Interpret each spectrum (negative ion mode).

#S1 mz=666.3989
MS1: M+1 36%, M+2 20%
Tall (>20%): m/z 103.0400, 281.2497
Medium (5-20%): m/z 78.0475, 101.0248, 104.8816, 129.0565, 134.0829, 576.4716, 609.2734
No formula scored well. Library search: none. Retention 198 s. Collision energy 30.

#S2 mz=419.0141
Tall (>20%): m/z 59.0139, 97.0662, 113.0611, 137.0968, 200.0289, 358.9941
Losses from the precursor: C2H4O2 to 358.9941. No formula scored well. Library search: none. The spectrum may be mixed. Retention 83 s. Collision energy 30.

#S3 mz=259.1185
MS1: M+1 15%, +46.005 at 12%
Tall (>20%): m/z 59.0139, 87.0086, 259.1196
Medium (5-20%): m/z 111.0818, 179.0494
Likely formula C12H20O6 ([M-H]-, ion C12H19O6-). Estimated probability 0.74. Retention 129 s. Collision energy 30.
Peaks:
m/z 59.0139 C2H3O2-
m/z 87.0086 C3H3O3-
m/z 111.0818 C7H11O-
m/z 259.1196 C12H19O6- (precursor)
Chance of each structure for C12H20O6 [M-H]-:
8-[(2S,4S)-2,4-dihydroxy-3-oxooxolan-2-yl]octanoic acid, O=C(O)CCCCCCCC1(O)OCC(O)C1=O 0.18
C=C(CC)CCC1OC(C(=O)O)C(O)C(O)C1O 0.08
2-heptan-3-yl-1,3-dioxolane-4,5-dicarboxylic acid, CCCCC(CC)C1OC(C(=O)O)C(C(=O)O)O1 0.05
not listed 0.69

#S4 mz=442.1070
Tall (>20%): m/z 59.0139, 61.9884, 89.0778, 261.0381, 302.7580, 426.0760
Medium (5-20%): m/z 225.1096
Tentative formulas, best first: C21H20N3O6S- 0.76. Under C21H20N3O6S-: fragment formulas: 426.0760 C20H16N3O6S-, 261.0381 C17H9OS-, 59.0139 C2H3O2-. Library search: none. The spectrum may be mixed. Retention 141 s. Collision energy 30.

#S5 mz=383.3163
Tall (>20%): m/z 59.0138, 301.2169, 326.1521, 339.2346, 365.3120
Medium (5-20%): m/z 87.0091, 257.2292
No formula scored well. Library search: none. The spectrum may be mixed. Retention 221 s. Collision energy 30.

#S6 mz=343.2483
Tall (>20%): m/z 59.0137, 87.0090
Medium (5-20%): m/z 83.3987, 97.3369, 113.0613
Composition C19H35O5-; not identified further. Estimated probability 0.99. The spectrum may be mixed. Retention 172 s. Collision energy 30.
Peaks:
m/z 59.0137 C2H3O2-
m/z 87.0090 C3H3O3-
m/z 113.0613 C6H9O2-

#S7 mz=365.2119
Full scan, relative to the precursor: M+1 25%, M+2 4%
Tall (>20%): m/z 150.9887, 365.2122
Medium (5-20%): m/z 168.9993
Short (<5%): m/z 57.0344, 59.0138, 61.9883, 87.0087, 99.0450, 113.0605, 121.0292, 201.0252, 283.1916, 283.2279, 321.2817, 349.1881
No formula scored well. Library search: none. Retention 186 s. Collision energy 30.

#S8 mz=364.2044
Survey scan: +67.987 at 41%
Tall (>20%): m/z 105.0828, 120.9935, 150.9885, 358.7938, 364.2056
Best ion formula, uncertain: C17H31O8-. What was isolated is the M+1 isotope of that ion. Estimated probability 0.63. Retention 186 s. Collision energy 30.

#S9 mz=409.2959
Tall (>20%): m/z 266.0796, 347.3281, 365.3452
Best ion formula, uncertain: C24H41O5-. This ion alone may not settle the call. The spectrum may be mixed. Retention 220 s. Collision energy 30.

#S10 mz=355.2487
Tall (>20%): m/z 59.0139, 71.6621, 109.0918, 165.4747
Best ion formula, uncertain: C20H35O5-. This ion alone may not settle the call. The spectrum may be mixed. Retention 140 s. Collision energy 30.

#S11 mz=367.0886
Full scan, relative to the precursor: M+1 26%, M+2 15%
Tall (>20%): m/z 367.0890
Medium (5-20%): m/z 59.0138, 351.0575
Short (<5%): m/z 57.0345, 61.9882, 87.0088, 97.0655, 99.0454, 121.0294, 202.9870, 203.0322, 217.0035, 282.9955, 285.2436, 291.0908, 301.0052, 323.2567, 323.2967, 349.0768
Tentative formulas, best first: C14H15N4O8- 0.26; C17H20ClN2O3S- 0.10. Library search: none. Retention 145 s. Collision energy 30.

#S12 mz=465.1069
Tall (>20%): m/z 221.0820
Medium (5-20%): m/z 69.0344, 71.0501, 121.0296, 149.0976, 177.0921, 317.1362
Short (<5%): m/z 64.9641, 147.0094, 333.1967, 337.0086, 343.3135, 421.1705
No formula scored well. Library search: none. The spectrum may be mixed. Retention 48 s. Collision energy 30.

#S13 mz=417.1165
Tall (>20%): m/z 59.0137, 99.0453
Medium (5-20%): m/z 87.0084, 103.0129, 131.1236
Tentative formulas, best first: C14H26O12P- 0.72. Under C14H26O12P-: main product ions: 99.0453 C5H7O2-, 87.0084 C3H3O3-, 59.0137 C2H3O2-. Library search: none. The spectrum may be mixed. Retention 99 s. Collision energy 30.

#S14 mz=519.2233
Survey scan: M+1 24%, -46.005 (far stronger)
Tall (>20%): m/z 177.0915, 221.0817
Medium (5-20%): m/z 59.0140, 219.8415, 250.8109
Best ion formula, uncertain: C27H35O10-. Estimated probability 0.78. Retention 50 s. Collision energy 30.
Peaks:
m/z 59.0140 C2H3O2-
m/z 177.0915 C11H13O2-
m/z 221.0817 C12H13O4-

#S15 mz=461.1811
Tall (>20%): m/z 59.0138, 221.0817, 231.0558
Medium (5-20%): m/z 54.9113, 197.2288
Best ion formula, uncertain: C24H29O9-. Estimated probability 0.85. The spectrum may be mixed. Retention 48 s. Collision energy 30.
Peaks:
m/z 59.0138 C2H3O2-
m/z 221.0817 C12H13O4-

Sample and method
Organism: Caenorhabditis elegans
MS platform: Thermo Orbitrap ID-X Tribrid
Run details: medium: NGM plates with OP50, 51 mM NaCl; genotype: osm-8(dr170) mutant; method: negative mode lipidomics, C18; material: whole worms (day 1 adults); time: day 1 adult; sample source: C.Elegans tissue
Data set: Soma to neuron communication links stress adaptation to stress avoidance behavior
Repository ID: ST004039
